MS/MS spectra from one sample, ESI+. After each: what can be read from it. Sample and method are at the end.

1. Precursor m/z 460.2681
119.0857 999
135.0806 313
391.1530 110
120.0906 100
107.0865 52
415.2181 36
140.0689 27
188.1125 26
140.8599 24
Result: Fragments with one fitting formula: 119.0857 C9H11+, 107.0865 C8H11+. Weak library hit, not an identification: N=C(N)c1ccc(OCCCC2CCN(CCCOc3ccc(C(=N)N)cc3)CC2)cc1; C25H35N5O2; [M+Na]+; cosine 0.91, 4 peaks. RT 5.6 min.

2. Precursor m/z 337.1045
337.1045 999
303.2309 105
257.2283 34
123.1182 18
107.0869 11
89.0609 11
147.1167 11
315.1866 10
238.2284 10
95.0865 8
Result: Composition C18H18NaO5+; not identified further. Another ion of the same compound would help confirm this. RT 5.7 min.

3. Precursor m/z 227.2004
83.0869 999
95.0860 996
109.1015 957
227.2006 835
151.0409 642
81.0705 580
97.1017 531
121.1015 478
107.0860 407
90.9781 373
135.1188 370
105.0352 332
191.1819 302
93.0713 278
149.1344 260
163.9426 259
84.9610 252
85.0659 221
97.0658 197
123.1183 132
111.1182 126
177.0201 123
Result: Likely formula C14H26O2 ([M+H]+, ion C14H27O2+). RT 5.7 min.

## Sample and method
Sample origin: Homo sapiens
MS platform: Q Exactive
Preparation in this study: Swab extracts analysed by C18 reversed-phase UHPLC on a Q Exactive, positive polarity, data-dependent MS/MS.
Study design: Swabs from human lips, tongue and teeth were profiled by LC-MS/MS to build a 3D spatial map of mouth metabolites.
Material: mouth swab
Method: C18 RP-UHPLC, Q Exactive, positive mode
Title: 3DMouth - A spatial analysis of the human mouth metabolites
